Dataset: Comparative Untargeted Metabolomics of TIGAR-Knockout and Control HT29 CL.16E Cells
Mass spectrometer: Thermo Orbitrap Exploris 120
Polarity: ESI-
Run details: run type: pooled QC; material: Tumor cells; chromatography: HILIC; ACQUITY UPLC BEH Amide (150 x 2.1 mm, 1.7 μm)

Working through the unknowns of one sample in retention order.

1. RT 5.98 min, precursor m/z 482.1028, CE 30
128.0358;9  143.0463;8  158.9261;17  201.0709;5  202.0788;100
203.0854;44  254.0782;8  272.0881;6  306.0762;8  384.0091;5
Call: Formula candidates: C23H20N3O7S- (85% of fragment height).

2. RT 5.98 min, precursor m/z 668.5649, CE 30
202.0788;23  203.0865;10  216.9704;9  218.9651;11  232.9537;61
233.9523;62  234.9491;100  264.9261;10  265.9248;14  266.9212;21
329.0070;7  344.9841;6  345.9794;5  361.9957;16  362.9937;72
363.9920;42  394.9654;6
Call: Reads as inorganic or metal-containing ion. (p = 0.80) The spectrum may be mixed.

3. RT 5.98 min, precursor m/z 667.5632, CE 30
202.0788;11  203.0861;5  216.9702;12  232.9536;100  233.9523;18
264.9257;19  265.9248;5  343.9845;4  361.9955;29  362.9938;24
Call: Reads as inorganic or metal-containing ion. (p = 0.80) The spectrum may be mixed.

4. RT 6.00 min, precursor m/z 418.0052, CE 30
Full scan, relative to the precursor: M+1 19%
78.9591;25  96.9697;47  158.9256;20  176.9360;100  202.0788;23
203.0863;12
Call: Likely formula C9H15N3O12P2 ([M-H]-, ion C9H14N3O12P2-). Some main peaks are unassigned, so the spectrum may be mixed.

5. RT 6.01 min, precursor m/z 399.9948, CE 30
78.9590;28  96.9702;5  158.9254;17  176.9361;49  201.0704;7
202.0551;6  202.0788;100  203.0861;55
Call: Best ion formula, uncertain: C9H12N3O11P2-. This ion alone may not settle the call. Some main peaks are unassigned, so the spectrum may be mixed.

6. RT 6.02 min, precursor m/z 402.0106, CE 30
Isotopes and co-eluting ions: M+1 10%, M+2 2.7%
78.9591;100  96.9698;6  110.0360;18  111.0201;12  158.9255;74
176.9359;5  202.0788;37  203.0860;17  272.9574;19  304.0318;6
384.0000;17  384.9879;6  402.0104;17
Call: [M-H]- of C9H15N3O11P2, probably Cytidine 5'-diphosphate, N=c1ccn(C2OC(COP(=O)(O)OP(=O)(O)O)C(O)C2O)c(O)n1. (p = 0.79).
Fragment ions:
78.9591 O3P- metaphosphate
96.9698 H2O4P- dihydrogen phosphate
110.0360 C4H4N3O- (piece *n1ccc(=N)nc1O)
111.0201 C4H3N2O2-
272.9574 C5H7O9P2- (loss of C4H7N3O2)
384.0000 C9H12N3O10P2- (loss of H2O)
402.0104 precursor
Candidates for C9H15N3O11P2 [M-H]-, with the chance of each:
79% Cytidine 5'-diphosphate, N=c1ccn(C2OC(COP(=O)(O)OP(=O)(O)O)C(O)C2O)c(O)n1
3% O=c1nccc(NC2OC(COP(=O)(O)OP(=O)(O)O)C(O)C2O)[nH]1
18% none of these

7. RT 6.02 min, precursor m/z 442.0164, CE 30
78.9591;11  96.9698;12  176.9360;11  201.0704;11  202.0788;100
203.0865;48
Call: Reads as copper adduct ion (CuC14H19O12-). (p = 0.54) The spectrum may be mixed.

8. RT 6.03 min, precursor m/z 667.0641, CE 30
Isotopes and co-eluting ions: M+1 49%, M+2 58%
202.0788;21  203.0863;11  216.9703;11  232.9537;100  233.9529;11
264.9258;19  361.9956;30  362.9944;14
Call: Reads as inorganic or metal-containing ion. (p = 0.80)
